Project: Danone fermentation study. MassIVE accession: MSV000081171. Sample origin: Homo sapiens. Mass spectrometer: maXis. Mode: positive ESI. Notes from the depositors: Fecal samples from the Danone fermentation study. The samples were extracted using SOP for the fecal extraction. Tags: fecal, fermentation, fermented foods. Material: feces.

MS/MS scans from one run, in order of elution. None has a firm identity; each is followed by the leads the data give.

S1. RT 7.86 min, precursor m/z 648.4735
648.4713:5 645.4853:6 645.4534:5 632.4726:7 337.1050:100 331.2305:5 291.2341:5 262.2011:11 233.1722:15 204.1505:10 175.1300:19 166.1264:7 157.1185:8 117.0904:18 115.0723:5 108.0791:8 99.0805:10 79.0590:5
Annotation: By mass alone: 117.0904 C6H13O2+, 99.0805 C6H11O+. No confident formula. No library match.

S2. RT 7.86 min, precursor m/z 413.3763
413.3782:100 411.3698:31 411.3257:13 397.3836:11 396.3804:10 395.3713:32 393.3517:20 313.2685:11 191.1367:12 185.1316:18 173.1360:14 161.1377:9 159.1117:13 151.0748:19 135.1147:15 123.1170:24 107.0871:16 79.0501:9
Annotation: By mass alone: 159.1117 C7H15N2O2+, 151.0748 C9H11O2+. No confident formula. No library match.

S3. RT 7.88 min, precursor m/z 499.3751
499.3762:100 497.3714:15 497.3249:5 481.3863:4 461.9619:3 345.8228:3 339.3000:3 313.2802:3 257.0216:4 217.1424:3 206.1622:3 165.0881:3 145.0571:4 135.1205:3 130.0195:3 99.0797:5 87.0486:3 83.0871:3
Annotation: By mass alone: 99.0797 C6H11O+. No confident formula. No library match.

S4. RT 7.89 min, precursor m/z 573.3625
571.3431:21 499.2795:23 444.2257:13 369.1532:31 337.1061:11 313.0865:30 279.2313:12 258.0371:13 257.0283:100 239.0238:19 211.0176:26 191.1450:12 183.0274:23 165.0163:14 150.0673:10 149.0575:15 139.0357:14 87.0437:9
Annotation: By mass alone: 87.0437 C4H7O2+. No confident formula. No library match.

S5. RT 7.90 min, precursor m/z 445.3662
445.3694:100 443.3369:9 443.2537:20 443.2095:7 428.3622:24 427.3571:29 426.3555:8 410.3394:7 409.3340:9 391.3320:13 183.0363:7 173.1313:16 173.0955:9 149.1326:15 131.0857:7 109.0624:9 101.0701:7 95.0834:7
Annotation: Mass differences fit 3 H2O to 391.3320. By mass alone: 173.1313 C13H17+, 101.0701 C4H9N2O+. No confident formula. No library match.

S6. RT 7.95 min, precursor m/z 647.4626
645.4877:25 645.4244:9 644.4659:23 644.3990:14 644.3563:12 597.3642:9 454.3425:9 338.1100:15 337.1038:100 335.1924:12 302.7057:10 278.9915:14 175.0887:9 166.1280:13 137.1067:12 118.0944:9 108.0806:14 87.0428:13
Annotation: By mass alone: 137.1067 C8H13N2+, 108.0806 C7H10N+. No confident formula. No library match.

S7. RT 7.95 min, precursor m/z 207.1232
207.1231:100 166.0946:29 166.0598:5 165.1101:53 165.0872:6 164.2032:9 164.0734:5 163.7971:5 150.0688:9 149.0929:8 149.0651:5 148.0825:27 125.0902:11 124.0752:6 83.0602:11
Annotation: Tentative composition C10H15N4O+. A better scan would help confirm this. Much of the strong signal is not assigned to this ion.

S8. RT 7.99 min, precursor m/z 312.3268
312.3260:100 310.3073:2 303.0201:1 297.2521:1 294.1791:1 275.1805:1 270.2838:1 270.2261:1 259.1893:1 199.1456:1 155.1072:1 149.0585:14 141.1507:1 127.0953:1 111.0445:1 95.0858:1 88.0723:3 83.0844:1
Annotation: Ion formula C20H42NO+; adduct and structure open. A better scan would help confirm this.

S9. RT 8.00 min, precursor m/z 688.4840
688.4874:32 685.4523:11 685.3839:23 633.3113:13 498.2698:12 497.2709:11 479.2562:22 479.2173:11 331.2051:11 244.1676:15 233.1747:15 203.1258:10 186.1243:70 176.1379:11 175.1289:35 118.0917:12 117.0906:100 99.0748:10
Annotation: Tentative composition C33H70NO13+. This spectrum alone may not be enough to confirm it.

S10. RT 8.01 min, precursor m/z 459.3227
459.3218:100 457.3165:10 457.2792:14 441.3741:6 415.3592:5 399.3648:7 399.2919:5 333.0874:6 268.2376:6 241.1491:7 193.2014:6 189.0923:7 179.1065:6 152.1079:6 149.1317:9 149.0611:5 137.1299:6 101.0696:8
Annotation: Ion formula C30H44NaO2+; adduct and structure open. This ion alone may not settle the call.

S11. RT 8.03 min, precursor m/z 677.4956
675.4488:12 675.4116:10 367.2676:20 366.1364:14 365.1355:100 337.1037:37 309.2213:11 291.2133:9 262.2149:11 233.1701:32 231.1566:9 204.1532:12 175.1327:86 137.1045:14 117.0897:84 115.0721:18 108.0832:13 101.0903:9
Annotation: Tentative composition C40H69O8+. A better scan would help confirm this.

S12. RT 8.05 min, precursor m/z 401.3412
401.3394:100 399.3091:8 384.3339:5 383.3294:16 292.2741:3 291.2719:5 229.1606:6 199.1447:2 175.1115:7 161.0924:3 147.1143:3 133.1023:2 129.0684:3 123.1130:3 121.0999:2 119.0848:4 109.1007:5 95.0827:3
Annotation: Ion formula C27H45O2+; adduct and structure open.

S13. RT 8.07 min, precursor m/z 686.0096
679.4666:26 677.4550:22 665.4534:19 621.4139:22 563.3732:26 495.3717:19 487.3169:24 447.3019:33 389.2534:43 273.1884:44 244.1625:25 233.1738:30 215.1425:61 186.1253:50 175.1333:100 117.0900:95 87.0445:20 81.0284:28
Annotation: By mass alone: 117.0900 C6H13O2+. No confident formula. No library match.

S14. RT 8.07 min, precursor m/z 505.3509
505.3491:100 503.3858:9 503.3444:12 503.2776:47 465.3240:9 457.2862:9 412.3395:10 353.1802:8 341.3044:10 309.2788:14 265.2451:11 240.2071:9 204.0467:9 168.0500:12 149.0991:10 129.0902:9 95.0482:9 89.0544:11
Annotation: Tentative composition C28H50NaO6+. A better scan would help confirm this.

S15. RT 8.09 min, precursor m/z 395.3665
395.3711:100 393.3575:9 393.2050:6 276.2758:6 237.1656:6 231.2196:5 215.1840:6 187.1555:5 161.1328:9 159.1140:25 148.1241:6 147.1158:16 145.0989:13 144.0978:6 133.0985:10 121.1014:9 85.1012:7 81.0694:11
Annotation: By mass alone: 147.1158 C11H15+, 85.1012 C6H13+, 81.0694 C6H9+. No confident formula. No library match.

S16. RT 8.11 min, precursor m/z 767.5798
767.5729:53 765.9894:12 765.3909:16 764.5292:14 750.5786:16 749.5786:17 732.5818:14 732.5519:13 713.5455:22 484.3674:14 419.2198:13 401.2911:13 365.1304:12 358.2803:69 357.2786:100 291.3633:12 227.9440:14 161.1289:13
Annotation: Ion formula C48H79O7+; adduct and structure open. A better scan would help confirm this.

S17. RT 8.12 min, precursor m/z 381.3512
381.3511:100[precursor] 261.2570:3[C19H33+] 255.2096:4[C19H27+] 241.1936:3[C18H25+] 227.1778:4[C17H23+] 173.1339:8 160.1207:3 159.1165:13[C12H15+] 157.0995:3[C12H13+] 147.1146:6 145.1001:10[C11H13+] 133.1004:8[C10H13+] 131.0842:3[C10H11+] 107.0838:4 97.0993:3 95.0842:3[C7H11+] 85.1016:3[C6H13+] 81.0677:4
Annotation: Tentative composition C28H45+.

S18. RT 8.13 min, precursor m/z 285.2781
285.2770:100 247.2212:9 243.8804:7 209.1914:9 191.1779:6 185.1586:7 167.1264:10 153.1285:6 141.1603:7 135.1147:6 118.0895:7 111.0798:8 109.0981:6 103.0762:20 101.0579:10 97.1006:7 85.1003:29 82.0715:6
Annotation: C18H37O2+; most likely C18H36O2 as [M+H]+. No structure assigned.

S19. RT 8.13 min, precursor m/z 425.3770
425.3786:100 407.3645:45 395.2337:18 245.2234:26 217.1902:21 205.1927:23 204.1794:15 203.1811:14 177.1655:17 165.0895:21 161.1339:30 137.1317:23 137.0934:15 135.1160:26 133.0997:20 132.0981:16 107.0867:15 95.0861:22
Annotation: Mass differences fit H2O to 407.3645. By mass alone: 137.1317 C10H17+, 135.1160 C10H15+, 133.0997 C10H13+. No confident formula. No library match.

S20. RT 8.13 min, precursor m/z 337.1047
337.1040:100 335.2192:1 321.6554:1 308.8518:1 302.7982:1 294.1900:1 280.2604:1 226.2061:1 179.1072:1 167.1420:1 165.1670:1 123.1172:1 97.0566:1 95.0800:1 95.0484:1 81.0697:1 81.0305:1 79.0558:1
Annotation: Tentative composition C18H18NaO5+. A better scan would help confirm this.

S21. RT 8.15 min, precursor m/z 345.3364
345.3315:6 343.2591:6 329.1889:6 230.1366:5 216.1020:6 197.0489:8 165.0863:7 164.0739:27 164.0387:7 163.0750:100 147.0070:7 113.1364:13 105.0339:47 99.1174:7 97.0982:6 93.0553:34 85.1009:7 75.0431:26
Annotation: Tentative composition C21H45O3+.

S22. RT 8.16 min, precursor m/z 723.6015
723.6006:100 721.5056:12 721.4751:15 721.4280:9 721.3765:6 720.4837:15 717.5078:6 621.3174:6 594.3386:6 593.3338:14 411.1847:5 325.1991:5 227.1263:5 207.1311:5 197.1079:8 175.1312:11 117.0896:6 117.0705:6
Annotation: Tentative composition C44H80N2NaO4+. This ion alone may not settle the call.

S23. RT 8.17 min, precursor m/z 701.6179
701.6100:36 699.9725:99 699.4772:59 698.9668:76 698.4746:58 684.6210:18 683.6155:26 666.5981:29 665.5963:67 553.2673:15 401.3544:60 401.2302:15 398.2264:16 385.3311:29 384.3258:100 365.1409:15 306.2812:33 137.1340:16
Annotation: Tentative composition C44H81N2O4+. A better scan would help confirm this.

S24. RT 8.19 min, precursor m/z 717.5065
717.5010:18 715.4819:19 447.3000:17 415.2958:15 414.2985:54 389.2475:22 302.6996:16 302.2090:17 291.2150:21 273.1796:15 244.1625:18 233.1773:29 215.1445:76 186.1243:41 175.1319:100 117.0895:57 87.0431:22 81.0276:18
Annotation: By mass alone: 87.0431 C4H7O2+. No confident formula. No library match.

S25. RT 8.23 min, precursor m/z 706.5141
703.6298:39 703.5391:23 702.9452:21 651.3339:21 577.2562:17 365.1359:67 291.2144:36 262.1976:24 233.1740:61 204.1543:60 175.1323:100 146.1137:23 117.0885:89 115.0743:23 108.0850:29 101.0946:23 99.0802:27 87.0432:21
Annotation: By mass alone: 115.0743 C6H11O2+, 99.0802 C6H11O+, 87.0432 C4H7O2+. No confident formula. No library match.
